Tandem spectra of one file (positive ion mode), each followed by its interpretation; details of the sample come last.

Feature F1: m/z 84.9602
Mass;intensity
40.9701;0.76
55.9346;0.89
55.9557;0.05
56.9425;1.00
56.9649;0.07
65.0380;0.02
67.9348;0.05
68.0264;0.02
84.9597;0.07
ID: Reads as inorganic or metal-containing ion.

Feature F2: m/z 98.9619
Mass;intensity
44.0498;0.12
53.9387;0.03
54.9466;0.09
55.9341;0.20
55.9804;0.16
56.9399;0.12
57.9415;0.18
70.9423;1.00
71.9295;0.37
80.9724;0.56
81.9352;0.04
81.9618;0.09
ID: Reads as inorganic or metal-containing ion.

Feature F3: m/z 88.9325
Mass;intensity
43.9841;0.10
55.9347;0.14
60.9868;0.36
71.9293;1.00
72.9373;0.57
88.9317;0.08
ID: Reads as inorganic or metal-containing ion.

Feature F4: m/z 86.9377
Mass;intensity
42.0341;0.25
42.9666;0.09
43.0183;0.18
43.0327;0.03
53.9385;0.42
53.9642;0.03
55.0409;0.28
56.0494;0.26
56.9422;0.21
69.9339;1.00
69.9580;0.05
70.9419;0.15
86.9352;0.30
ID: No annotation.

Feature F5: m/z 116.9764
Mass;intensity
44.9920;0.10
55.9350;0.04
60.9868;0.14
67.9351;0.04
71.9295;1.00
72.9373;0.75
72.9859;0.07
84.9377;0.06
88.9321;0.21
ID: Reads as inorganic or metal-containing ion.

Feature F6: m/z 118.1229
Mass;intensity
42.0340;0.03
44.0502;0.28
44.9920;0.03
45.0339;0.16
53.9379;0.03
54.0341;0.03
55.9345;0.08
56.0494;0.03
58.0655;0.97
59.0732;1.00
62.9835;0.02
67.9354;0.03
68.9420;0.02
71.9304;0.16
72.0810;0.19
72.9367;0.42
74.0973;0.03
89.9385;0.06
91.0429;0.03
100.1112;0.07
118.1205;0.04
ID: Likely N,N-Diethylethanolamine, CCN(CC)CCO (C6H15NO, [M+H]+). Likely class: Organonitrogen compounds.
Possible structures for C6H15NO [M+H]+ (probability): N,N-Diethylethanolamine, CCN(CC)CCO (0.83) | something else (0.17)
Peak assignments: 44.0502 = C2H6N+ | 45.0339 = C2H5O+ | 58.0655 = C3H8N+ | 72.0810 = C4H10N+ | 100.1112 = C6H14N+

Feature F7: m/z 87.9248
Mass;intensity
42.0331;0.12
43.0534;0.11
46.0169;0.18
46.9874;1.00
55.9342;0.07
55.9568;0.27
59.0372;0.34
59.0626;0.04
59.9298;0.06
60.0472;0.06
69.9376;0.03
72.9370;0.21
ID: Reads as inorganic or metal-containing ion.

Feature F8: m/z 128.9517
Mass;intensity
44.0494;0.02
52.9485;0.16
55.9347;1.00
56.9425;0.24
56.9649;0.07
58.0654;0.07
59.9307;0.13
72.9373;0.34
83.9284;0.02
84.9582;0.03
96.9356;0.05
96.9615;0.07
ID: Reads as inorganic or metal-containing ion.

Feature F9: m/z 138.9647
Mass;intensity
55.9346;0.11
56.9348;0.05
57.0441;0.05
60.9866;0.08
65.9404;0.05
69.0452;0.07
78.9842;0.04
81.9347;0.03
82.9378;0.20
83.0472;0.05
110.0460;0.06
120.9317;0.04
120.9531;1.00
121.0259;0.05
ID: Reads as inorganic or metal-containing ion.

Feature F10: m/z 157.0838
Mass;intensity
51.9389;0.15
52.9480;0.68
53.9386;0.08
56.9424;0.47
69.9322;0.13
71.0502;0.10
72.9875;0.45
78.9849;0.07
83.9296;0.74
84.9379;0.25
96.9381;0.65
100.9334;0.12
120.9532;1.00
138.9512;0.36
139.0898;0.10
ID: Reads as inorganic or metal-containing ion.

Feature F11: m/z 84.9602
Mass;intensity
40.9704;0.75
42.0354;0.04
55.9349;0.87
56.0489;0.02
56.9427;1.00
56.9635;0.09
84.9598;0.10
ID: Reads as inorganic or metal-containing ion.

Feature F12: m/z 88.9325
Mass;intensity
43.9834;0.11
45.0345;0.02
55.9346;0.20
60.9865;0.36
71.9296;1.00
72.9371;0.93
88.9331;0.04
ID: Reads as inorganic or metal-containing ion.

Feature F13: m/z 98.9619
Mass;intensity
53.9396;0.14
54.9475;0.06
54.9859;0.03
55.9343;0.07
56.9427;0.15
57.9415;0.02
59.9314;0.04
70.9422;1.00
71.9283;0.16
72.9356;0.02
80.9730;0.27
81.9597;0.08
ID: Reads as inorganic or metal-containing ion.

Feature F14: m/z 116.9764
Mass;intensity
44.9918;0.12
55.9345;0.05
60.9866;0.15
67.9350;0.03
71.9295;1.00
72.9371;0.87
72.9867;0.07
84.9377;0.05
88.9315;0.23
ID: Reads as inorganic or metal-containing ion.

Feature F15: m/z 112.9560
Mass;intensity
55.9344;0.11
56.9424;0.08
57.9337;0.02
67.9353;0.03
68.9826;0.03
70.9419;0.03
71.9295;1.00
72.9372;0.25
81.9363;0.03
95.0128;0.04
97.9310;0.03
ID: Reads as inorganic or metal-containing ion.

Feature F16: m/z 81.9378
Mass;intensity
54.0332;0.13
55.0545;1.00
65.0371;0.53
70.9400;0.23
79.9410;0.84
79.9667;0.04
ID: Unknown.

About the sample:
Organism: Homo sapiens
Acquired on: 6545 Q-TOF LC/MS
This injection: dose: 25 uL injection
Title: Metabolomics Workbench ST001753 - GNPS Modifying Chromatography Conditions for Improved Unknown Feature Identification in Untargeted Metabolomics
